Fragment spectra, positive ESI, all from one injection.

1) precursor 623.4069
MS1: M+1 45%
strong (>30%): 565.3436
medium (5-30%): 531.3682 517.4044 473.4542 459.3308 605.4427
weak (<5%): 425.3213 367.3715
Ion formula probably C40H56NaO4+. A better scan would help confirm this. Much of the strong signal is not assigned to this ion. RT = 56.4 min CE 35.

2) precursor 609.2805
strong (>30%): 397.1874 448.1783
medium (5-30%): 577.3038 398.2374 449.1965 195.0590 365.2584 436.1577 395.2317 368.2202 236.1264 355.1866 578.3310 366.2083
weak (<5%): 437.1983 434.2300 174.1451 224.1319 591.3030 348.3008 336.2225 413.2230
Tentatively Reserpine, COC(=O)C1C2CC3c4[nH]c5cc(OC)ccc5c4CCN3CC2CC(OC(=O)c2cc(OC)c(OC)c(OC)c2)C1OC (C33H40N2O9, [M+H]+). A better scan would help confirm this. Confidence 0.52. RT = 56.4 min CE 35.
Structure candidates for C33H40N2O9 [M+H]+, most likely first: Reserpine, COC(=O)C1C2CC3c4[nH]c5cc(OC)ccc5c4CCN3CC2CC(OC(=O)c2cc(OC)c(OC)c(OC)c2)C1OC (52%) | Methoserpidine, COC(=O)C1C2CC3c4[nH]c5ccc(OC)cc5c4CCN3CC2CC(OC(=O)c2cc(OC)c(OC)c(OC)c2)C1OC (17%) | COC(=O)C1=C(OC)C(OC(=O)c2cc(OC)c(OC)c(OC)c2)CC2CN3CCC4c5ccc(OC)cc5NC4C3CC12 (3%) | none of these (28%)
Peak assignments: 236.1264: C13H18NO3+ | 355.1866: C17H27N2O6+ | 365.2584: C24H33N2O+ | 366.2083: C23H28NO3+ | 368.2202: C23H30NO3+ | 395.2317: C24H31N2O3+ | 436.1577: C21H26NO9+ | 448.1783: C26H26NO6+ | 449.1965: C27H29O6+

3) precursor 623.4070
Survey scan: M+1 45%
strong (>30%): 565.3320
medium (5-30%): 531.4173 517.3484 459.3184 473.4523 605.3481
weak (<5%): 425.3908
Likely formula C40H56O4 ([M+Na]+, ion C40H56NaO4+). Class: Prenol lipids. A better scan would help confirm this. Confidence 0.84. RT = 56.3 min CE 35.
Structure candidates for C40H56O4 [M+Na]+, most likely first: 9'-cis-neoxanthin, CC(C=C=C1C(C)(C)CC(O)CC1(C)O)=CC=CC(C)=CC=CC=C(C)C=CC=C(C)C=CC12OC1(C)CC(O)CC2(C)C (10%) | CC(=O)CC(O)CC(C)=C(C)CC(=O)C(C)=CC=CC(C)=CC=CC=C(C)C=CC=C(C)C=CC1=C(C)CC(O)CC1(C)C (in silico) (4%) | capsorubin, CC(C=CC=C(C)C=CC(=O)C1(C)CC(O)CC1(C)C)=CC=CC=C(C)C=CC=C(C)C=CC(=O)C1(C)CC(O)CC1(C)C (3%) | none of these (83%)
Peak assignments: 565.3320: C36H46NaO4+ (loss of C4H10)

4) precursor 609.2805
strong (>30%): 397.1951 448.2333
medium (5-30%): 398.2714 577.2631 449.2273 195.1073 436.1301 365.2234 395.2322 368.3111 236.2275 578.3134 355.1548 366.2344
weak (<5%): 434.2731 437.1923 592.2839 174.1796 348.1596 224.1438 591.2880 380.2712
Tentatively Reserpine, COC(=O)C1C2CC3c4[nH]c5cc(OC)ccc5c4CCN3CC2CC(OC(=O)c2cc(OC)c(OC)c(OC)c2)C1OC (C33H40N2O9, [M+H]+). A better scan would help confirm this. Confidence 0.52. RT = 56.3 min CE 35.
Structure candidates for C33H40N2O9 [M+H]+, most likely first: Reserpine, COC(=O)C1C2CC3c4[nH]c5cc(OC)ccc5c4CCN3CC2CC(OC(=O)c2cc(OC)c(OC)c(OC)c2)C1OC (52%) | Methoserpidine, COC(=O)C1C2CC3c4[nH]c5ccc(OC)cc5c4CCN3CC2CC(OC(=O)c2cc(OC)c(OC)c(OC)c2)C1OC (17%) | COC(=O)C1=C(OC)C(OC(=O)c2cc(OC)c(OC)c(OC)c2)CC2CN3CCC4c5ccc(OC)cc5NC4C3CC12 (3%) | none of these (28%)
Peak assignments: 355.1548: C21H23O5+ | 395.2322: C24H31N2O3+ | 448.2333: C24H34NO7+ | 449.2273: C23H33N2O7+

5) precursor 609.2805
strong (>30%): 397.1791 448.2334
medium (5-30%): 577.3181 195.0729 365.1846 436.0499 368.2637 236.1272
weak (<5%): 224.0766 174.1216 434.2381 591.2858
Tentatively Reserpine, COC(=O)C1C2CC3c4[nH]c5cc(OC)ccc5c4CCN3CC2CC(OC(=O)c2cc(OC)c(OC)c(OC)c2)C1OC (C33H40N2O9, [M+H]+). A better scan would help confirm this. Confidence 0.52. RT = 56.3 min CE 35.
Structure candidates for C33H40N2O9 [M+H]+, most likely first: Reserpine, COC(=O)C1C2CC3c4[nH]c5cc(OC)ccc5c4CCN3CC2CC(OC(=O)c2cc(OC)c(OC)c(OC)c2)C1OC (52%) | Methoserpidine, COC(=O)C1C2CC3c4[nH]c5ccc(OC)cc5c4CCN3CC2CC(OC(=O)c2cc(OC)c(OC)c(OC)c2)C1OC (17%) | COC(=O)C1=C(OC)C(OC(=O)c2cc(OC)c(OC)c(OC)c2)CC2CN3CCC4c5ccc(OC)cc5NC4C3CC12 (3%) | none of these (28%)
Peak assignments: 236.1272: C13H18NO3+ | 365.1846: C22H25N2O3+ | 448.2334: C24H34NO7+

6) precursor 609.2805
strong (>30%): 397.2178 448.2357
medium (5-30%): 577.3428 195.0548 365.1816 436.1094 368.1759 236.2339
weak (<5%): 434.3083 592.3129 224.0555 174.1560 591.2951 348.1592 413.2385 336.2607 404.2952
Ion formula probably C33H41N2O9+. RT = 56.2 min CE 35.

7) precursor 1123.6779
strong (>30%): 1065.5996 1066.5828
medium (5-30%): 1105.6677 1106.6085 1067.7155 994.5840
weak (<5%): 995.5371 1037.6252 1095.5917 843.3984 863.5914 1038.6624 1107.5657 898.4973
[M+Na]+ of C60H92N8O11; a weak lead is Aureobasidin A, CCC(C)C1NC(=O)C2CCCN2C(=O)C(Cc2ccccc2)N(C)C(=O)C(Cc2ccccc2)NC(=O)C(C(C)C)N(C)C(=O)C(C(C)CC)OC(=O)C(C(C)(C)O)N(C)C(=O)C(CC(C)C)NC(=O)C(C(C)C)N(C)C1=O or something close to it. A better scan would help confirm this. Confidence 0.67. RT = 56.3 min CE 35.
Structure candidates for C60H92N8O11 [M+Na]+, most likely first: Aureobasidin A, CCC(C)C1NC(=O)C2CCCN2C(=O)C(Cc2ccccc2)N(C)C(=O)C(Cc2ccccc2)NC(=O)C(C(C)C)N(C)C(=O)C(C(C)CC)OC(=O)C(C(C)(C)O)N(C)C(=O)C(CC(C)C)NC(=O)C(C(C)C)N(C)C1=O (14%) | none of these (86%)
Peak assignments: 1065.5996: C56H82N8NaO11+ (loss of C4H10) | 1105.6677: C60H90N8NaO10+ (loss of H2O)

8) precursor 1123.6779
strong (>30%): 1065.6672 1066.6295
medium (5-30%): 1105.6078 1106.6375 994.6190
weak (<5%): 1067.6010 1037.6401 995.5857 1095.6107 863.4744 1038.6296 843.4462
[M+Na]+ of C60H92N8O11; a weak lead is Aureobasidin A, CCC(C)C1NC(=O)C2CCCN2C(=O)C(Cc2ccccc2)N(C)C(=O)C(Cc2ccccc2)NC(=O)C(C(C)C)N(C)C(=O)C(C(C)CC)OC(=O)C(C(C)(C)O)N(C)C(=O)C(CC(C)C)NC(=O)C(C(C)C)N(C)C1=O or something close to it. A better scan would help confirm this. Confidence 0.68. RT = 56.4 min CE 35.
Structure candidates for C60H92N8O11 [M+Na]+, most likely first: Aureobasidin A, CCC(C)C1NC(=O)C2CCCN2C(=O)C(Cc2ccccc2)N(C)C(=O)C(Cc2ccccc2)NC(=O)C(C(C)C)N(C)C(=O)C(C(C)CC)OC(=O)C(C(C)(C)O)N(C)C(=O)C(CC(C)C)NC(=O)C(C(C)C)N(C)C1=O (68%) | none of these (32%)

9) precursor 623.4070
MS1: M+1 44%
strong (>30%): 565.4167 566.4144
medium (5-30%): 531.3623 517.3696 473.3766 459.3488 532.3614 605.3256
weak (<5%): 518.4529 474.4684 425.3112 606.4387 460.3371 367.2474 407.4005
Ion formula probably C40H56NaO4+. A better scan would help confirm this. Much of the strong signal is not assigned to this ion. RT = 56.2 min CE 35.

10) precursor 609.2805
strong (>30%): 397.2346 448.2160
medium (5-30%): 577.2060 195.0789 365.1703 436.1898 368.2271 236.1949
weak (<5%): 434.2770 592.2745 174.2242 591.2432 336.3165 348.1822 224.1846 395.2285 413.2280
Tentatively Reserpine, COC(=O)C1C2CC3c4[nH]c5cc(OC)ccc5c4CCN3CC2CC(OC(=O)c2cc(OC)c(OC)c(OC)c2)C1OC (C33H40N2O9, [M+H]+). A better scan would help confirm this. Confidence 0.57. RT = 56.2 min CE 35.
Structure candidates for C33H40N2O9 [M+H]+, most likely first: Reserpine, COC(=O)C1C2CC3c4[nH]c5cc(OC)ccc5c4CCN3CC2CC(OC(=O)c2cc(OC)c(OC)c(OC)c2)C1OC (57%) | Methoserpidine, COC(=O)C1C2CC3c4[nH]c5ccc(OC)cc5c4CCN3CC2CC(OC(=O)c2cc(OC)c(OC)c(OC)c2)C1OC (5%) | none of these (38%)
Peak assignments: 195.0789: C14H11O+ | 365.1703: C18H25N2O6+

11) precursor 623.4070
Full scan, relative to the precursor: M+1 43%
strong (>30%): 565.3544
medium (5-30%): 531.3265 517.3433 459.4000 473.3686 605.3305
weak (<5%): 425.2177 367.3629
Ion formula probably C40H56NaO4+. A better scan would help confirm this. Much of the strong signal is not assigned to this ion. RT = 56.4 min CE 35.

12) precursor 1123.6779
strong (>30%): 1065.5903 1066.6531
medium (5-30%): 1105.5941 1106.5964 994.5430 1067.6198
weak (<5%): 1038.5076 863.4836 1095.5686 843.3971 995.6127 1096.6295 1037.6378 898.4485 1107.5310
[M+Na]+ of C60H92N8O11; a weak lead is Aureobasidin A, CCC(C)C1NC(=O)C2CCCN2C(=O)C(Cc2ccccc2)N(C)C(=O)C(Cc2ccccc2)NC(=O)C(C(C)C)N(C)C(=O)C(C(C)CC)OC(=O)C(C(C)(C)O)N(C)C(=O)C(CC(C)C)NC(=O)C(C(C)C)N(C)C1=O or something close to it. A better scan would help confirm this. Confidence 0.67. RT = 56.4 min CE 35.
Structure candidates for C60H92N8O11 [M+Na]+, most likely first: Aureobasidin A, CCC(C)C1NC(=O)C2CCCN2C(=O)C(Cc2ccccc2)N(C)C(=O)C(Cc2ccccc2)NC(=O)C(C(C)C)N(C)C(=O)C(C(C)CC)OC(=O)C(C(C)(C)O)N(C)C(=O)C(CC(C)C)NC(=O)C(C(C)C)N(C)C1=O (14%) | none of these (86%)
Peak assignments: 994.5430: C54H77N5NaO11+ | 1065.5903: C56H82N8NaO11+ (loss of C4H10) | 1067.6198: C56H84N8NaO11+ (loss of C4H8)

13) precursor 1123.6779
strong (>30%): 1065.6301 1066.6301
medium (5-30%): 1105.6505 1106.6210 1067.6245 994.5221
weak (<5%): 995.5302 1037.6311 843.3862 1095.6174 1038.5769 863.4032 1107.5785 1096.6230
[M+Na]+ of C60H92N8O11; a weak lead is Aureobasidin A, CCC(C)C1NC(=O)C2CCCN2C(=O)C(Cc2ccccc2)N(C)C(=O)C(Cc2ccccc2)NC(=O)C(C(C)C)N(C)C(=O)C(C(C)CC)OC(=O)C(C(C)(C)O)N(C)C(=O)C(CC(C)C)NC(=O)C(C(C)C)N(C)C1=O or something close to it. A better scan would help confirm this. Confidence 0.67. RT = 56.3 min CE 35.
Structure candidates for C60H92N8O11 [M+Na]+, most likely first: Aureobasidin A, CCC(C)C1NC(=O)C2CCCN2C(=O)C(Cc2ccccc2)N(C)C(=O)C(Cc2ccccc2)NC(=O)C(C(C)C)N(C)C(=O)C(C(C)CC)OC(=O)C(C(C)(C)O)N(C)C(=O)C(CC(C)C)NC(=O)C(C(C)C)N(C)C1=O (14%) | none of these (86%)
Peak assignments: 994.5221: C52H73N7NaO11+

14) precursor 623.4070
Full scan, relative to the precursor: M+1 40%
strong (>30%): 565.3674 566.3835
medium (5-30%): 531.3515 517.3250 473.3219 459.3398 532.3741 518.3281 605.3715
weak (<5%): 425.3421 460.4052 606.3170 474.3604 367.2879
Ion formula probably C40H56NaO4+. A better scan would help confirm this. RT = 56.3 min CE 35.

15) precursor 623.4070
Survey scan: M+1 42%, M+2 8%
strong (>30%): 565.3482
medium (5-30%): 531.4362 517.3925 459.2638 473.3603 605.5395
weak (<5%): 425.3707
Ion formula probably C40H56NaO4+. A better scan would help confirm this. Much of the strong signal is not assigned to this ion. RT = 56.3 min CE 35.

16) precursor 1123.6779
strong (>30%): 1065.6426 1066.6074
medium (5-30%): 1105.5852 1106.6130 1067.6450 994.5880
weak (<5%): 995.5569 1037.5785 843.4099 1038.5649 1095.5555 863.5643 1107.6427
Ion formula probably C60H92N8NaO11+. A better scan would help confirm this. RT = 56.3 min CE 35.

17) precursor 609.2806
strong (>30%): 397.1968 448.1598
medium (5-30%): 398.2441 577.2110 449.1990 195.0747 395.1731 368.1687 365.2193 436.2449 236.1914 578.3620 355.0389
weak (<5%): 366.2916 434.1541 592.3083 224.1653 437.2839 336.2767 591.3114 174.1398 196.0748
Tentatively Reserpine, COC(=O)C1C2CC3c4[nH]c5cc(OC)ccc5c4CCN3CC2CC(OC(=O)c2cc(OC)c(OC)c(OC)c2)C1OC (C33H40N2O9, [M+H]+). A better scan would help confirm this. Confidence 0.52. RT = 56.4 min CE 35.
Structure candidates for C33H40N2O9 [M+H]+, most likely first: Reserpine, COC(=O)C1C2CC3c4[nH]c5cc(OC)ccc5c4CCN3CC2CC(OC(=O)c2cc(OC)c(OC)c(OC)c2)C1OC (52%) | Methoserpidine, COC(=O)C1C2CC3c4[nH]c5ccc(OC)cc5c4CCN3CC2CC(OC(=O)c2cc(OC)c(OC)c(OC)c2)C1OC (10%) | none of these (38%)
Peak assignments: 195.0747: C9H11N2O3+ | 368.1687: C18H26NO7+ | 448.1598: C22H26NO9+

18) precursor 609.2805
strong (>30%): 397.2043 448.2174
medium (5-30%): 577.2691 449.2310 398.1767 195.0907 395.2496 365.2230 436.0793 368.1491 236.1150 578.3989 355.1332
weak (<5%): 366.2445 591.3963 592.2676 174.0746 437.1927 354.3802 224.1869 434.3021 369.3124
Tentatively Reserpine, COC(=O)C1C2CC3c4[nH]c5cc(OC)ccc5c4CCN3CC2CC(OC(=O)c2cc(OC)c(OC)c(OC)c2)C1OC (C33H40N2O9, [M+H]+). Confidence 0.56. RT = 56.4 min CE 35.
Structure candidates for C33H40N2O9 [M+H]+, most likely first: Reserpine, COC(=O)C1C2CC3c4[nH]c5cc(OC)ccc5c4CCN3CC2CC(OC(=O)c2cc(OC)c(OC)c(OC)c2)C1OC (56%) | Methoserpidine, COC(=O)C1C2CC3c4[nH]c5ccc(OC)cc5c4CCN3CC2CC(OC(=O)c2cc(OC)c(OC)c(OC)c2)C1OC (15%) | none of these (29%)
Peak assignments: 195.0907: C13H11N2+ | 355.1332: C24H19O3+ | 366.2445: C24H32NO2+ | 368.1491: C21H22NO5+ | 395.2496: C28H31N2+ | 398.1767: C26H24NO3+

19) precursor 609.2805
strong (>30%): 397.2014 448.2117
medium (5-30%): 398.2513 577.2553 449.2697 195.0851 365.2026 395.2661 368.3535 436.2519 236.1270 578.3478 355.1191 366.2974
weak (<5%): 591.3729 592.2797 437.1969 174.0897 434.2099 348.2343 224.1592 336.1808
Tentatively Reserpine, COC(=O)C1C2CC3c4[nH]c5cc(OC)ccc5c4CCN3CC2CC(OC(=O)c2cc(OC)c(OC)c(OC)c2)C1OC (C33H40N2O9, [M+H]+). A better scan would help confirm this. Confidence 0.52. RT = 56.3 min CE 35.
Structure candidates for C33H40N2O9 [M+H]+, most likely first: Reserpine, COC(=O)C1C2CC3c4[nH]c5cc(OC)ccc5c4CCN3CC2CC(OC(=O)c2cc(OC)c(OC)c(OC)c2)C1OC (52%) | Methoserpidine, COC(=O)C1C2CC3c4[nH]c5ccc(OC)cc5c4CCN3CC2CC(OC(=O)c2cc(OC)c(OC)c(OC)c2)C1OC (10%) | none of these (38%)
Peak assignments: 195.0851: C7H15O6+ | 236.1270: C13H18NO3+ | 355.1191: C20H19O6+ | 365.2026: C26H25N2+ | 397.2014: C24H29O5+ | 448.2117: C27H30NO5+ | 449.2697: C29H37O4+ | 577.2553: C32H37N2O8+ (loss of CH4O)

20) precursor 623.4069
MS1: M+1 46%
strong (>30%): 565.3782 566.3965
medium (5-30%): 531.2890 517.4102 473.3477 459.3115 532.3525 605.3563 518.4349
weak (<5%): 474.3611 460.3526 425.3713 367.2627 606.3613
Ion formula probably C40H56NaO4+. A better scan would help confirm this. Much of the strong signal is not assigned to this ion. RT = 56.3 min CE 35.

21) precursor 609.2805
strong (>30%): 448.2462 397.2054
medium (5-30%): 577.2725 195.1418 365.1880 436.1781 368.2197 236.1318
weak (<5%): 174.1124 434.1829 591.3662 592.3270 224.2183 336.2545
Tentatively Reserpine, COC(=O)C1C2CC3c4[nH]c5cc(OC)ccc5c4CCN3CC2CC(OC(=O)c2cc(OC)c(OC)c(OC)c2)C1OC (C33H40N2O9, [M+H]+). Confidence 0.56. RT = 56.3 min CE 35.
Structure candidates for C33H40N2O9 [M+H]+, most likely first: Reserpine, COC(=O)C1C2CC3c4[nH]c5cc(OC)ccc5c4CCN3CC2CC(OC(=O)c2cc(OC)c(OC)c(OC)c2)C1OC (56%) | Methoserpidine, COC(=O)C1C2CC3c4[nH]c5ccc(OC)cc5c4CCN3CC2CC(OC(=O)c2cc(OC)c(OC)c(OC)c2)C1OC (21%) | COC(=O)C1=C(OC)C(OC(=O)c2cc(OC)c(OC)c(OC)c2)CC2CN3CCC4c5ccc(OC)cc5NC4C3CC12 (4%) | none of these (19%)
Peak assignments: 436.1781: C25H26NO6+ | 448.2462: C28H34NO4+

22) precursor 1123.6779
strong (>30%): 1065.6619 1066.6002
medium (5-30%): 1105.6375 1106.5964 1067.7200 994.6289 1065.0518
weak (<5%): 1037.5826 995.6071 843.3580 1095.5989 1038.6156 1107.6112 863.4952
[M+Na]+ of C60H92N8O11; a weak lead is Aureobasidin A, CCC(C)C1NC(=O)C2CCCN2C(=O)C(Cc2ccccc2)N(C)C(=O)C(Cc2ccccc2)NC(=O)C(C(C)C)N(C)C(=O)C(C(C)CC)OC(=O)C(C(C)(C)O)N(C)C(=O)C(CC(C)C)NC(=O)C(C(C)C)N(C)C1=O or something close to it. A better scan would help confirm this. Confidence 0.67. RT = 56.3 min CE 35.
Structure candidates for C60H92N8O11 [M+Na]+, most likely first: Aureobasidin A, CCC(C)C1NC(=O)C2CCCN2C(=O)C(Cc2ccccc2)N(C)C(=O)C(Cc2ccccc2)NC(=O)C(C(C)C)N(C)C(=O)C(C(C)CC)OC(=O)C(C(C)(C)O)N(C)C(=O)C(CC(C)C)NC(=O)C(C(C)C)N(C)C1=O (14%) | none of these (86%)

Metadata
Source given for the study: Cucurbita maxima
Acquired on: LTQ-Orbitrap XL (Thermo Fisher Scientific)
Sample: tissue: fruit; organism: Cucurbita maxima; treatment: boiled
Title: LC-MS analysis of boiled squash
Accession: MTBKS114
